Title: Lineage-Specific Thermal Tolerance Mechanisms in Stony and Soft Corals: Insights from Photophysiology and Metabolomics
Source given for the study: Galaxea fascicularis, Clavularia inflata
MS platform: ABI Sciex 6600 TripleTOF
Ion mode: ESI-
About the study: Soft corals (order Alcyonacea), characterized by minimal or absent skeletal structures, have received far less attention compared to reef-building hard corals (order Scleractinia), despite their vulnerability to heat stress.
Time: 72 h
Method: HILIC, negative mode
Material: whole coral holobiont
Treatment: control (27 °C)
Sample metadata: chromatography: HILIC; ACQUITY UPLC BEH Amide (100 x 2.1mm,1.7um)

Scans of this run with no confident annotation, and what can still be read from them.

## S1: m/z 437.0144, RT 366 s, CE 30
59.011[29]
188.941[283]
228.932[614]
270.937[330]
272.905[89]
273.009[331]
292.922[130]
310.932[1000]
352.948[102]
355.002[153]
Likely inorganic or metal-containing ion. Estimated probability 0.80.

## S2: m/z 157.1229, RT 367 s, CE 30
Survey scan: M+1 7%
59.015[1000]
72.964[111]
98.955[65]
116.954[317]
Ion C9H17O2-, likely [M-H]- of C9H18O2; structure open. Estimated probability 0.83.
Ranked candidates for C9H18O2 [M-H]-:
- Heptyl acetate, CCCCCCCOC(C)=O (0.32)
- something else (0.68)

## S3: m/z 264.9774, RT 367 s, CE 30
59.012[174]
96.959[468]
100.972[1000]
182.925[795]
Likely inorganic or metal-containing ion. Estimated probability 0.80. The spectrum may be mixed.

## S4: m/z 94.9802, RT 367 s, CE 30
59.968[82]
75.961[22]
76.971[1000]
Ion formula CH3O3S-; adduct and structure open. This scan alone may not settle the call. Estimated probability 0.98.
Ranked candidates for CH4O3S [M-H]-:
- Methanesulfonic acid, CS(=O)(=O)O (0.11)
- hydroxymethanesulfinic acid, O=S(O)CO (0.03)
- sulfanylmethanetriol, OC(O)(O)S (0.03)
- something else (0.83)

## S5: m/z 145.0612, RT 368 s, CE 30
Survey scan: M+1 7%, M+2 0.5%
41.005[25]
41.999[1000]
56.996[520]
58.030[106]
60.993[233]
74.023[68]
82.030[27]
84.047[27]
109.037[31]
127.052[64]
[M-H]- of C5H10N2O3, probably Glutamine, NC(=O)CCC(N)C(=O)O. Estimated probability 0.79.
Ranked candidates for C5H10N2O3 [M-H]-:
- Glutamine, NC(=O)CCC(N)C(=O)O (0.79)
- something else (0.21)

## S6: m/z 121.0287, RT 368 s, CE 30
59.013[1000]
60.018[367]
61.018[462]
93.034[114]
Precursor loses CO to 93.034. Ion C7H5O2-, likely [M-H]- of C7H6O2; structure open.

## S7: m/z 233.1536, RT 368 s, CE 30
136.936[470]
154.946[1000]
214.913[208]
Likely inorganic or metal-containing ion. This scan alone may not settle the call. Estimated probability 0.78. The spectrum may be mixed.

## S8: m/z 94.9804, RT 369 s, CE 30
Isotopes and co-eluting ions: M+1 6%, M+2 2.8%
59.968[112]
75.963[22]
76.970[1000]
Precursor loses H2O to 76.970. Ion formula CH3O3S-; adduct and structure open. This scan alone may not settle the call. Estimated probability 0.98.
Ranked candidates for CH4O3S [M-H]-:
- Methanesulfonic acid, CS(=O)(=O)O (0.11)
- hydroxymethanesulfinic acid, O=S(O)CO (0.03)
- sulfanylmethanetriol, OC(O)(O)S (0.03)
- something else (0.83)

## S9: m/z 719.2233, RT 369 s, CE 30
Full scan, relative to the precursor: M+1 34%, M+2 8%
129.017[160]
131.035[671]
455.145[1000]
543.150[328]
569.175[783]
Ion formula probably C27H43O22-. This scan alone may not settle the call. Estimated probability 0.78.
Ranked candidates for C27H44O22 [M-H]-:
- CC(C)C1OC(COC2OC(CO)C(O)C(OC3OC(C(=O)O)C(O)C(O)C3O)C2O)C(O)C(OC2OC(C(=O)O)C(O)C(O)C2O)C1O (0.12)
- something else (0.88)

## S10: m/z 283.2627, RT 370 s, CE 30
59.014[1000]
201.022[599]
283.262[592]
Ion formula C18H35O2-; adduct and structure open. Estimated probability 1.00. The spectrum may be mixed.
Ranked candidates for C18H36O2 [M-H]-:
- Palmityl acetate, CCCCCCCCCCCCCCCCOC(C)=O (0.15)
- octadec-9-ene-1,2-diol, CCCCCCCCC=CCCCCCCC(O)CO (0.04)
- something else (0.81)

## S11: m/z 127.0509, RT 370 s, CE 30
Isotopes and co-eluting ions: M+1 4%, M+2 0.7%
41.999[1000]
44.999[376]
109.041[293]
Precursor loses H2O to 109.041. Ion formula probably C5H7N2O2-. Estimated probability 0.64.

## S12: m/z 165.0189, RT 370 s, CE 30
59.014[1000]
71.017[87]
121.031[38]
Ion formula C8H5O4-; adduct and structure open. This scan alone may not settle the call. The spectrum may be mixed.

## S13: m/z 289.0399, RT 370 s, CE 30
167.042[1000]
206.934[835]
Likely inorganic or metal-containing ion. This scan alone may not settle the call. Estimated probability 0.77.

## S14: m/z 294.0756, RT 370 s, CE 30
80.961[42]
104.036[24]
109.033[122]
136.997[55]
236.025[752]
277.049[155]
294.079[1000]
Precursor loses NH3 to 277.049. Candidate ion formulas, none certain: C9H16N3O6S- (score 0.39, explains 91%). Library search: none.

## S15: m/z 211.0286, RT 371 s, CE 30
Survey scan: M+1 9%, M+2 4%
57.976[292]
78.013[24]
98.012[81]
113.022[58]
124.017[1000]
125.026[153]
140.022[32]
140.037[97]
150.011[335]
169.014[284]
Ion C7H7N4O2S-, likely [M-H]- of C7H8N4O2S; structure open.

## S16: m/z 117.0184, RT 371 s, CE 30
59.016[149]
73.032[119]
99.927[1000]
Ion formula C4H5O4-; adduct and structure open. Some main peaks are unassigned, so the spectrum may be mixed. The spectrum may be mixed.

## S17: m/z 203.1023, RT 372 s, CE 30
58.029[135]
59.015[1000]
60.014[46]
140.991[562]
Ion formula probably C8H15N2O4-. Estimated probability 0.51. The spectrum may be mixed.

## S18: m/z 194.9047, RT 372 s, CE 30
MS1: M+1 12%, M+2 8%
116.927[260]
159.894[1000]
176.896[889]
Likely inorganic or metal-containing ion. Estimated probability 0.80.

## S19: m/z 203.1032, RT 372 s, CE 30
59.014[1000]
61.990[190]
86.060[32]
Ion formula probably C8H15N2O4-. Estimated probability 0.68. The spectrum may be mixed.

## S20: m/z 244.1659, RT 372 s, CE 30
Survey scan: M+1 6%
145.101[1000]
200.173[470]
Ion formula C11H22N3O3-; adduct and structure open. This scan alone may not settle the call. Some main peaks are unassigned, so the spectrum may be mixed.

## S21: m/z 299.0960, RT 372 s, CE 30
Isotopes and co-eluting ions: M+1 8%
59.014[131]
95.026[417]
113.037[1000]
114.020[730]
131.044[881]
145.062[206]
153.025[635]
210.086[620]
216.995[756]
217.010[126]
Small ions: 114.020 C4H4NO3-, 59.014 C2H3O2-. Formula: undetermined. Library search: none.

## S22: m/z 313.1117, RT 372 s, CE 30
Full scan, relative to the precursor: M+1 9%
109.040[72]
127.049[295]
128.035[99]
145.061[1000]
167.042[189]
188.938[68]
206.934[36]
Ion formula probably C12H17N4O6-. Estimated probability 0.54.

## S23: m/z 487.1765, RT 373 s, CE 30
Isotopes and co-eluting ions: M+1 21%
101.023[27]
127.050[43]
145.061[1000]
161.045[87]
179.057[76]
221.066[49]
Candidate ion formulas, none certain: C17H31N2O14- (score 0.19, explains 96%). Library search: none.

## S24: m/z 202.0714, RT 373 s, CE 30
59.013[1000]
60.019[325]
Ion C8H12NO5-, likely [M-H]- of C8H13NO5; structure open. This scan alone may not settle the call. Estimated probability 0.73. The spectrum may be mixed.

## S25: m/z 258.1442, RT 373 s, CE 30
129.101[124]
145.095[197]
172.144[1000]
Precursor loses C3H2O3 to 172.144, C5H7NO3 to 129.101. Ion C11H20N3O4-, likely [M-H]- of C11H21N3O4; structure open. Estimated probability 0.98.
Ranked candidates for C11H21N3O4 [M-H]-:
- CC(=O)NC(C)C(=O)NC(CCCCN)C(=O)O (in silico) (0.10)
- something else (0.90)

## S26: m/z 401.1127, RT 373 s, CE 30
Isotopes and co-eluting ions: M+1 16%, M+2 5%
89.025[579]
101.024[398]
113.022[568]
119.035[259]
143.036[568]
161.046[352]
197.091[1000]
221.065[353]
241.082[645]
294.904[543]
Candidate ion formulas, none certain: C15H21N4O7S- (score 0.21, explains 89%). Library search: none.

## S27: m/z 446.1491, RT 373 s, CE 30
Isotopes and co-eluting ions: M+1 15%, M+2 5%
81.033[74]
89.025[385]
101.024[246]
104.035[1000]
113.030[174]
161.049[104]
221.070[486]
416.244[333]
Small ions: 104.035 C3H6NO3-. Candidate ion formulas, none certain: C19H28NO9S- (score 0.42, explains 87%). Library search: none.

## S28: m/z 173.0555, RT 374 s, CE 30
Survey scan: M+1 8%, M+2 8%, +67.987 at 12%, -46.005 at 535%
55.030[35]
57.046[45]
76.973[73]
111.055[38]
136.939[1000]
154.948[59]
Ion formula probably C6H9N2O4-. Another ion of the same compound would help confirm this. Some main peaks are unassigned, so the spectrum may be mixed.

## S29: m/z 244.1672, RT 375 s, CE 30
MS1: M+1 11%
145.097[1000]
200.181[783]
Ion C11H22N3O3-, likely [M-H]- of C11H23N3O3; structure open. Estimated probability 0.93.
Ranked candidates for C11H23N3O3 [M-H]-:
- Valyllysine, CC(C)C(N)C(=O)NC(CCCCN)C(=O)O (0.10)
- CNCCCC(=O)NC(CCCCN)C(=O)O (in silico) (0.03)
- something else (0.87)

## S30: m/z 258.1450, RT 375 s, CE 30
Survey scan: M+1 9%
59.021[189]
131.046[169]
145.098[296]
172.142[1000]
Ion C11H20N3O4-, likely [M-H]- of C11H21N3O4; structure open.

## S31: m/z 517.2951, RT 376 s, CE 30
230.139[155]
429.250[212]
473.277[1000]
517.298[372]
Ion C22H41N6O8-, likely [2M-H]- of C11H21N3O4; structure open. Another ion of the same compound would help confirm this. Estimated probability 0.72. The spectrum may be mixed.

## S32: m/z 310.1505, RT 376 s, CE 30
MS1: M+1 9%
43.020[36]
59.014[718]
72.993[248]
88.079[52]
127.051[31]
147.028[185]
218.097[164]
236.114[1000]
Small ions: 72.993 C2HO3-, 59.014 C2H3O2-. Candidate ion formulas, none certain: C12H24NO8- (score 0.83, explains 79%). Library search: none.

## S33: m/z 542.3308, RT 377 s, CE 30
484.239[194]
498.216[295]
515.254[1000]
Ion formula probably C29H44N5O5-. Another ion of the same compound would help confirm this. The spectrum may be mixed.

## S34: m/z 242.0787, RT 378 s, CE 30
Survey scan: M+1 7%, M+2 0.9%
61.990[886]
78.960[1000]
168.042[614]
Ion formula C7H17NO6P-; adduct and structure open. Likely class: Organic phosphoric acids and derivatives. Estimated probability 1.00.
